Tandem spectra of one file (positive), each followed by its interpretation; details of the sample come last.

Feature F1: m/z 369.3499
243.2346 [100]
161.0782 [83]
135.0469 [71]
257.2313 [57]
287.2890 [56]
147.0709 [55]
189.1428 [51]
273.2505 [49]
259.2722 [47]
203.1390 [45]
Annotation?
Best ion formula, uncertain: C27H45+. A better scan would help confirm this. Some main peaks are unassigned, so the spectrum may be mixed. Elutes at 28.4 min.

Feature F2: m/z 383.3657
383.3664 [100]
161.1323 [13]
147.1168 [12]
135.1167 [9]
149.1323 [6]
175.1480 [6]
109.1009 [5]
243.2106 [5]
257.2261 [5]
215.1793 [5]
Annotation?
Composition C28H47+; not identified further. (p = 1.00). Elutes at 28.4 min.
Chance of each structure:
- Campesterol, CC(C)C(C)CCC(C)C1CCC2C3CC=C4CC(O)CCC4(C)C3CCC12C as [M+H-H2O]+, p=0.30
- 6alpha-hydroxycampestanol, CC(C)C(C)CCC(C)C1CCC2C3CC(O)C4CC(O)CCC4(C)C3CCC12C as [M+H-2H2O]+, p=0.04
- other, p=0.66
Annotated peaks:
- 383.3664 precursor
- 257.2261 C19H29+
- 243.2106 C18H27+
- 215.1793 C16H23+
- 175.1480 C13H19+
- 161.1323 C12H17+
- 149.1323 C11H17+
- 147.1168 C11H15+
- 135.1167 C10H15+
- 109.1009 C8H13+

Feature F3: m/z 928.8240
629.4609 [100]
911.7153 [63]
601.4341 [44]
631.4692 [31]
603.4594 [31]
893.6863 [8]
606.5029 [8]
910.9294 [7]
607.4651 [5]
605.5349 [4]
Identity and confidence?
Best ion formula, uncertain: C59H108NO6+. What was isolated is the M+2 isotope of that ion. Elutes at 27.9 min.

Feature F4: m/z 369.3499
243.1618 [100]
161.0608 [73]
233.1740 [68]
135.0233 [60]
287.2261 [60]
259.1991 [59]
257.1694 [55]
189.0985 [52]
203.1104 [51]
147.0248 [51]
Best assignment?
Composition C27H45+; not identified further. A better scan would help confirm this. Some main peaks are unassigned, so the spectrum may be mixed. Elutes at 28.1 min.

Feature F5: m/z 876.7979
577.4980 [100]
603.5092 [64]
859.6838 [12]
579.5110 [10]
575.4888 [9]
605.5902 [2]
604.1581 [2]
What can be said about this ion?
Best ion formula, uncertain: C55H106NO6+. Some main peaks are unassigned, so the spectrum may be mixed. Elutes at 28.1 min.

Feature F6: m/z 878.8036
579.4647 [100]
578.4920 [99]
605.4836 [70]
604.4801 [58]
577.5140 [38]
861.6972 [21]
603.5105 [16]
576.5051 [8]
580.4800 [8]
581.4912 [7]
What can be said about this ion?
Best ion formula, uncertain: C55H106NO6+. What was isolated is the M+2 isotope of that ion. Elutes at 28.0 min.

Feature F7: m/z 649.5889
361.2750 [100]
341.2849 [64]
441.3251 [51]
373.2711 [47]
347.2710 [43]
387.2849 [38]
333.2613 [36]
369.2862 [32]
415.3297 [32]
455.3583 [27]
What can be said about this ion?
Best ion formula, uncertain: C45H77O2+. A better scan would help confirm this. Some main peaks are unassigned, so the spectrum may be mixed. Elutes at 28.2 min.

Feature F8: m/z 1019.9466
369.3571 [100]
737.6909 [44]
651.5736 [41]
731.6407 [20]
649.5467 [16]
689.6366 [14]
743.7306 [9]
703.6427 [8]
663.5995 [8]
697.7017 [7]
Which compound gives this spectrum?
Best ion formula, uncertain: C72H123O2+. A better scan would help confirm this. Some main peaks are unassigned, so the spectrum may be mixed. Elutes at 28.7 min.

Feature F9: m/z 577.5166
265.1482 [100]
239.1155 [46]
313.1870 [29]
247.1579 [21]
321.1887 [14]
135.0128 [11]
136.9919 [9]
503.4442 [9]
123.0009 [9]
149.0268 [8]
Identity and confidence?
Composition C37H69O4+; not identified further. A better scan would help confirm this. Some main peaks are unassigned, so the spectrum may be mixed. Elutes at 28.0 min.

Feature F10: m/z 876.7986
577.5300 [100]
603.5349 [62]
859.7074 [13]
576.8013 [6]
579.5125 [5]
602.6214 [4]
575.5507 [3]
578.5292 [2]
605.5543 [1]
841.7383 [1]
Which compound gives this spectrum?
Composition C55H106NO6+; not identified further. Elutes at 28.4 min.

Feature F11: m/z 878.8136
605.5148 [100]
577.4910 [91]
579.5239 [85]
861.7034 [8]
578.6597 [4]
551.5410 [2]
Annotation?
Best ion formula, uncertain: C55H108NO6+. A better scan would help confirm this. Some main peaks are unassigned, so the spectrum may be mixed. Elutes at 28.4 min.

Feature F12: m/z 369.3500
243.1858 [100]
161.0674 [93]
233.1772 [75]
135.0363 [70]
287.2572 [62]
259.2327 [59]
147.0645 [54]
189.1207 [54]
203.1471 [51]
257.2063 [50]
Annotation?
Best ion formula, uncertain: C27H45+. A better scan would help confirm this. Some main peaks are unassigned, so the spectrum may be mixed. Elutes at 28.5 min.

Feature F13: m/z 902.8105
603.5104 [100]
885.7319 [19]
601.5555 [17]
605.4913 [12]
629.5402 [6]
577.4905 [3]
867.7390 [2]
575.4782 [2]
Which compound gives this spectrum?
Best ion formula, uncertain: C57H108NO6+. Some main peaks are unassigned, so the spectrum may be mixed. Elutes at 27.9 min.

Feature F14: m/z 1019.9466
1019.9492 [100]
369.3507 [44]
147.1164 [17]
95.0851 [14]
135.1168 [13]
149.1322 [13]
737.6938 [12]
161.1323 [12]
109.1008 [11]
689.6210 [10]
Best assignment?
C72H123O2+; most likely C72H122O2 as [M+H]+. No structure assigned. A better scan would help confirm this. (p = 0.70). Elutes at 28.7 min.
Chance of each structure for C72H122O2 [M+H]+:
- CC(C)CCCC(C)C1CCC2C3CC=C4CC(CCCCCCCCC=CCCCCCCCC(=O)OC5CCC6(C)C(=CCC7C6CCC6(C)C(C(C)CCCC(C)C)CCC76)C5)CCC4(C)C3CCC12C, p=0.25
- other, p=0.75
Annotated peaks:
- 1019.9492 precursor
- 737.6938 C54H89+
- 689.6210 C48H81O2+
- 369.3507 C27H45+
- 161.1323 C12H17+
- 149.1322 C11H17+
- 147.1164 C11H15+
- 135.1168 C10H15+
- 109.1008 C8H13+
- 95.0851 C7H11+

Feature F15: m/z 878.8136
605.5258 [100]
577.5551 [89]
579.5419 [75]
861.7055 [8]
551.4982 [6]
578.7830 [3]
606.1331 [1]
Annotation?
Best ion formula, uncertain: C55H108NO6+. Elutes at 28.3 min.

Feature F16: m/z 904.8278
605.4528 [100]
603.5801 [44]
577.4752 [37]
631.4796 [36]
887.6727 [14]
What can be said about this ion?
Best ion formula, uncertain: C57H110NO6+. Some main peaks are unassigned, so the spectrum may be mixed. Elutes at 28.3 min.

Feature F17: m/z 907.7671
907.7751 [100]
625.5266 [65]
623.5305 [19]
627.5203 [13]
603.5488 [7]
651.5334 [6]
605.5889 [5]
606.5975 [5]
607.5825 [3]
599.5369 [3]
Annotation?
Composition C57H104NaO6+; not identified further. A better scan would help confirm this. Elutes at 28.0 min.

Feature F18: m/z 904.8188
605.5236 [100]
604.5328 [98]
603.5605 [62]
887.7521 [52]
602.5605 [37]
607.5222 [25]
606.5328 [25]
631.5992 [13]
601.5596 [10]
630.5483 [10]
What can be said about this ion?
Best ion formula, uncertain: C57H108NO6+. What was isolated is the M+2 isotope of that ion. Elutes at 28.0 min.

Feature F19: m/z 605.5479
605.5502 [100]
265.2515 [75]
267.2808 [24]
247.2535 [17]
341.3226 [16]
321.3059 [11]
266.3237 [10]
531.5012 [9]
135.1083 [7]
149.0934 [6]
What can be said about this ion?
Best ion formula, uncertain: C39H73O4+. Elutes at 28.4 min.

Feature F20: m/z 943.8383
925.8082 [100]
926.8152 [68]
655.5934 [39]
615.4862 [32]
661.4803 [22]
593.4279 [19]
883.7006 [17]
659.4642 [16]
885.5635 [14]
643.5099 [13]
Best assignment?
Best ion formula, uncertain: C59H111N2O6+. Another ion of the same compound would help confirm this. (p = 0.81). Elutes at 27.9 min.
Annotated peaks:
- 926.8152 C59H108NO6+ (loss of NH3)
- 925.8082 C59H107NO6+•
- 615.4862 C38H65NO5+•

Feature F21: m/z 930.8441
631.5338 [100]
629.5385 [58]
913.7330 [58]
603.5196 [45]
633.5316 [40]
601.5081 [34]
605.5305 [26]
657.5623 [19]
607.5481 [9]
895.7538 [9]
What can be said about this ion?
Best ion formula, uncertain: C59H112NO6+. Elutes at 28.4 min.

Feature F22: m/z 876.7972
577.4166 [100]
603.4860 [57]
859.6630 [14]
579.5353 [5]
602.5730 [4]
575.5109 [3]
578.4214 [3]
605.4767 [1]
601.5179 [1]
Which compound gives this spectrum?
Best ion formula, uncertain: C55H106NO6+. Some main peaks are unassigned, so the spectrum may be mixed. Elutes at 28.5 min.

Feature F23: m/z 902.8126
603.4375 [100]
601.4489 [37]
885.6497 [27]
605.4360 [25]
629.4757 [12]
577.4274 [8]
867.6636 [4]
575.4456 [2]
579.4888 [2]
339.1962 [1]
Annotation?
Best ion formula, uncertain: C57H108NO6+. A better scan would help confirm this. Some main peaks are unassigned, so the spectrum may be mixed. Elutes at 28.1 min.

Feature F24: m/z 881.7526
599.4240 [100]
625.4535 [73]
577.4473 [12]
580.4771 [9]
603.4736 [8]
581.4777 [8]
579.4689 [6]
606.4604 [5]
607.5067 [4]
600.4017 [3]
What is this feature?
Composition C55H102NaO6+; not identified further. A better scan would help confirm this. Elutes at 27.9 min.

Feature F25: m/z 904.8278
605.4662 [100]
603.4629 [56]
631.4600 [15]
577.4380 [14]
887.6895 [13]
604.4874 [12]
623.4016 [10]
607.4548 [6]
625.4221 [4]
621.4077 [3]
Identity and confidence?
Composition C57H110NO6+; not identified further. A better scan would help confirm this. Some main peaks are unassigned, so the spectrum may be mixed. Elutes at 28.6 min.

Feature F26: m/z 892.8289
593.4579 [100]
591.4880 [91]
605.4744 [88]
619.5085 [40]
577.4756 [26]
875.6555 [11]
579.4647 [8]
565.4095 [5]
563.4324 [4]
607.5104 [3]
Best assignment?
Best ion formula, uncertain: C56H110NO6+. Some main peaks are unassigned, so the spectrum may be mixed. Elutes at 28.5 min.

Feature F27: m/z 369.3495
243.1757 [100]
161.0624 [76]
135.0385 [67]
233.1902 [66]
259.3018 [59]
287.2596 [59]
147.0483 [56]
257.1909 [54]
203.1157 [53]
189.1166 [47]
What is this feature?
Best ion formula, uncertain: C27H45+. A better scan would help confirm this. Some main peaks are unassigned, so the spectrum may be mixed. Elutes at 28.7 min.

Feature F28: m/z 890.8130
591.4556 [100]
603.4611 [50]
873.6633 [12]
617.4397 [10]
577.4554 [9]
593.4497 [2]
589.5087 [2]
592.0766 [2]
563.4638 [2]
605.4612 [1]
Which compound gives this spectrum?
Best ion formula, uncertain: C56H108NO6+. Some main peaks are unassigned, so the spectrum may be mixed. Elutes at 28.0 min.

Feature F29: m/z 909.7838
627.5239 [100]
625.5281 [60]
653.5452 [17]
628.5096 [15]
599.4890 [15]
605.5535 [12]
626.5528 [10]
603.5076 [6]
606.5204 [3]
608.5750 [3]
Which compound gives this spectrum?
Composition C57H106NaO6+; not identified further. A better scan would help confirm this. Elutes at 28.3 min.

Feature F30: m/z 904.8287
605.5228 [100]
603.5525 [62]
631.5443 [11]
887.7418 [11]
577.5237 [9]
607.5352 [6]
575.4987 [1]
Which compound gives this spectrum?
Best ion formula, uncertain: C57H110NO6+. Some main peaks are unassigned, so the spectrum may be mixed. Elutes at 28.4 min.

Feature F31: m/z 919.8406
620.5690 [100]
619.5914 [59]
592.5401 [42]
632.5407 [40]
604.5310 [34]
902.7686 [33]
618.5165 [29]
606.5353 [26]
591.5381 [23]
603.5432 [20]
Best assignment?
Best ion formula, uncertain: C57H111N2O6+. Another ion of the same compound would help confirm this. Elutes at 28.5 min.

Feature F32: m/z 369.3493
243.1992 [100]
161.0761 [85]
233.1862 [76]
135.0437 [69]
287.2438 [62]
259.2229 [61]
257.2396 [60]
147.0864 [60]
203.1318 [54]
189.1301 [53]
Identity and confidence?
Composition C27H45+; not identified further. A better scan would help confirm this. Some main peaks are unassigned, so the spectrum may be mixed. Elutes at 28.2 min.

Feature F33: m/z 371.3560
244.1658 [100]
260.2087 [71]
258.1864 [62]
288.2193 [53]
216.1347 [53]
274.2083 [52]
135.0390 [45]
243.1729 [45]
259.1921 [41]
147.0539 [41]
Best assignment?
Best ion formula, uncertain: C27H45+. What was isolated is the M+2 isotope of that ion. Elutes at 28.6 min.

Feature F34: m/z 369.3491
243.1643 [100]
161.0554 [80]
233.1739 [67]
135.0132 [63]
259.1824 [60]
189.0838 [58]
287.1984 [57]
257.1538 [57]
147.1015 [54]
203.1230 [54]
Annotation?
Composition C27H45+; not identified further. A better scan would help confirm this. Some main peaks are unassigned, so the spectrum may be mixed. Elutes at 27.9 min.

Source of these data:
Organism: Homo sapiens
Acquired on: LTQ Velos ETD
Material: blood plasma
Clinical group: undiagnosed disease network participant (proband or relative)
Method: LC-MS/MS lipidomics positive mode
Title: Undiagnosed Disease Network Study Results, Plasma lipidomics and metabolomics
